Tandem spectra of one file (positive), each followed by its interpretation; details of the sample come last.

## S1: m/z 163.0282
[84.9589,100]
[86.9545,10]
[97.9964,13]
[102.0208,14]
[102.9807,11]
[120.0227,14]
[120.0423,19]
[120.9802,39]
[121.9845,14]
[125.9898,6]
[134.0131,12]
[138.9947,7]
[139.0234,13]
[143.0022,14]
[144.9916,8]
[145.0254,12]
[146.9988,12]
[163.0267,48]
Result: Likely inorganic or metal-containing ion. This scan alone may not settle the call. (p = 0.78). It comes off at 53 s.

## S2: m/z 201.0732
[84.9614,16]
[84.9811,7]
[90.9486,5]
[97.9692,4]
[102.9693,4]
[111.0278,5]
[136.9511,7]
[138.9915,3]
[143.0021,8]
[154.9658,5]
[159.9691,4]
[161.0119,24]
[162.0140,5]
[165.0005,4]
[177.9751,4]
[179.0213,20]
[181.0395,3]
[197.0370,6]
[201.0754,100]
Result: Likely inorganic or metal-containing ion. This scan alone may not settle the call. (p = 0.57). It comes off at 51 s.

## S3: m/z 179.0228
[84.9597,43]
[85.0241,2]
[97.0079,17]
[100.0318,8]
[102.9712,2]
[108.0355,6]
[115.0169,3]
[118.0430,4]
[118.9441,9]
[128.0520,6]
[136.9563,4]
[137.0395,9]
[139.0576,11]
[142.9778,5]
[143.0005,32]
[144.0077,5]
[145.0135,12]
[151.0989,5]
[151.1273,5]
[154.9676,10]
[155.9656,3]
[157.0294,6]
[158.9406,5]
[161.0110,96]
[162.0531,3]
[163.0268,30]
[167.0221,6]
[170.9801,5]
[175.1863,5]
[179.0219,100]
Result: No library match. No confident formula. Neutral losses: H2O to 161.0110, 2 H2O to 143.0005. It comes off at 55 s.

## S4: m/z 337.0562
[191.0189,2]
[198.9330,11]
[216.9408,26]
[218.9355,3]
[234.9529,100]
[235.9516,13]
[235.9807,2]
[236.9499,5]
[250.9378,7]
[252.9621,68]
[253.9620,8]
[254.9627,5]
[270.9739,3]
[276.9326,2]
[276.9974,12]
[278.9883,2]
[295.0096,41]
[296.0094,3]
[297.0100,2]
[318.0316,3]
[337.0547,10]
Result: Likely inorganic or metal-containing ion. (p = 0.80). It comes off at 86 s.

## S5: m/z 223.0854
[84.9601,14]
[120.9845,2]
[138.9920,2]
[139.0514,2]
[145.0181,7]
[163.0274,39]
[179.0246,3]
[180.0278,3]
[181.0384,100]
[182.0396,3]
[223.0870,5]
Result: Likely metal adduct ion. (p = 0.83). It comes off at 50 s.

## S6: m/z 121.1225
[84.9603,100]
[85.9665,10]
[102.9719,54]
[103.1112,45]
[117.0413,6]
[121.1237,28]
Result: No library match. No confident formula. Neutral losses: H2O to 103.1112. Low-mass fragments fit 103.1112 C6H15O+. It comes off at 47 s.

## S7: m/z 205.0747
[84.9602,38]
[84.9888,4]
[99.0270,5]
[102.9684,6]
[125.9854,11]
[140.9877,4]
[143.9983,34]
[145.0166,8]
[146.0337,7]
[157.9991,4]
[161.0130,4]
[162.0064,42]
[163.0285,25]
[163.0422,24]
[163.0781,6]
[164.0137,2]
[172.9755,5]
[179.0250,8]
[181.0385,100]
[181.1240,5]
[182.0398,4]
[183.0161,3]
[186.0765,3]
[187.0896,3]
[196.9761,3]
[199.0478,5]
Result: Likely metal adduct ion. This scan alone may not settle the call. (p = 0.81). It comes off at 85 s.

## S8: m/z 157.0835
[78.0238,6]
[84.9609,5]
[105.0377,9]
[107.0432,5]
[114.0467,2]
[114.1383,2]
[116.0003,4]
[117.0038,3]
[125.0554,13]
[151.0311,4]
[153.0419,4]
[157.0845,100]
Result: Tentative composition C6H14NaO3+. This scan alone may not settle the call. It comes off at 85 s.

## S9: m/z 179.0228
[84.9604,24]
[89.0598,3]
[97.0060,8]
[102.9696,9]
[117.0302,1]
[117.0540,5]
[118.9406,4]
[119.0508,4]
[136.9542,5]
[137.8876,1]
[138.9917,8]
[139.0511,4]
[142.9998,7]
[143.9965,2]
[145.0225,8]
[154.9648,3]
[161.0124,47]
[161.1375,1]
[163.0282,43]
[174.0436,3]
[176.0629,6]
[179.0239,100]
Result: Likely metal adduct ion. (p = 0.88). It comes off at 89 s.

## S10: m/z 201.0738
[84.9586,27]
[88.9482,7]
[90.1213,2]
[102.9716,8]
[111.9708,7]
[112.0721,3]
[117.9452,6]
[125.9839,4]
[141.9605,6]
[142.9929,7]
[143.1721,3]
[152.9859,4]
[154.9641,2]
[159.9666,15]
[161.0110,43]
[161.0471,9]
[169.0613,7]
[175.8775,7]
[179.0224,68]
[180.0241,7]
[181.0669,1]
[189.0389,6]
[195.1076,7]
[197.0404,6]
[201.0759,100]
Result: Likely inorganic or metal-containing ion. This scan alone may not settle the call. (p = 0.71). It comes off at 92 s.

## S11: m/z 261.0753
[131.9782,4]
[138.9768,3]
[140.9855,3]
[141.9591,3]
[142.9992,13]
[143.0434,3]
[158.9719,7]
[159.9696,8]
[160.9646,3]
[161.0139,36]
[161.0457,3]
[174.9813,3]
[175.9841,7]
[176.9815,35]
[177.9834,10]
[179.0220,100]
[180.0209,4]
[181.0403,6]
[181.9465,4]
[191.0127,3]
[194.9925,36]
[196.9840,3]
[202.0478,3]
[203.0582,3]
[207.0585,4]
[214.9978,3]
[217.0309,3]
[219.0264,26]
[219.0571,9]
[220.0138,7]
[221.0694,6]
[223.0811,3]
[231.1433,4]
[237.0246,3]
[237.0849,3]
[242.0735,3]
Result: Likely metal adduct ion. (p = 0.70). It comes off at 50 s.

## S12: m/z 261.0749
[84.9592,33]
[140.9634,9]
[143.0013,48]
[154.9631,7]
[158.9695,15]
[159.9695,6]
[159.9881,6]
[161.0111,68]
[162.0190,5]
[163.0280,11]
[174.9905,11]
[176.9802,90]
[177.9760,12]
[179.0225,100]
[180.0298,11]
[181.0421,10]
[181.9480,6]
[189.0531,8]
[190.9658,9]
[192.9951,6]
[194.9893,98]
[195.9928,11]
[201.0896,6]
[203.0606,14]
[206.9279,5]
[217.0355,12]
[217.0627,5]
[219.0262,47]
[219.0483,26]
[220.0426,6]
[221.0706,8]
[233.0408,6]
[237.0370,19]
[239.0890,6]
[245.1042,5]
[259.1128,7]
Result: Likely metal adduct ion. (p = 0.70). It comes off at 93 s.

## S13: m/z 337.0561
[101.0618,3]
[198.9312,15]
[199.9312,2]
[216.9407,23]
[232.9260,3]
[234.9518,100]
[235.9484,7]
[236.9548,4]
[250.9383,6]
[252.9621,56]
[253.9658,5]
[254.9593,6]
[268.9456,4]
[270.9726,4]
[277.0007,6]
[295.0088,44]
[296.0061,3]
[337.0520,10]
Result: Likely inorganic or metal-containing ion. (p = 0.80). It comes off at 47 s.

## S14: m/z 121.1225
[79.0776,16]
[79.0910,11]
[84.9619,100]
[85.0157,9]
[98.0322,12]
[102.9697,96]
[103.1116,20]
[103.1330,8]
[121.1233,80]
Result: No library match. No confident formula. Neutral losses: H2O to 103.1116. Low-mass fragments fit 103.1116 C6H15O+. It comes off at 88 s.

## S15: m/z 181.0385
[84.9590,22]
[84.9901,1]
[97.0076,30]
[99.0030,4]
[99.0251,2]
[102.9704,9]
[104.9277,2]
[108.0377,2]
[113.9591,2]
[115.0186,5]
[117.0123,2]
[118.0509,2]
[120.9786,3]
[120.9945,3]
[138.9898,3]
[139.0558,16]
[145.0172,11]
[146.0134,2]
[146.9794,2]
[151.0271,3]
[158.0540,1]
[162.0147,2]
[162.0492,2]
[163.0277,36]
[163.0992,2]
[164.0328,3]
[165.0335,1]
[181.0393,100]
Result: Likely calcium adduct ion: CaC5H12NO2Na+. (p = 0.79). It comes off at 103 s.

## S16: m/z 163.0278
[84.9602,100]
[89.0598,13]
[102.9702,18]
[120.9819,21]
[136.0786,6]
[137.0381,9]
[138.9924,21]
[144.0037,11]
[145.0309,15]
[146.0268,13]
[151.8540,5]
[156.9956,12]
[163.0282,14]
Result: Likely inorganic or metal-containing ion. This scan alone may not settle the call. (p = 0.77). It comes off at 89 s.

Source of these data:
Instrument: maXis
Method: C18 reverse phase, ESI positive, maXis
Run type: blank
Dataset: Shiseido skin samples
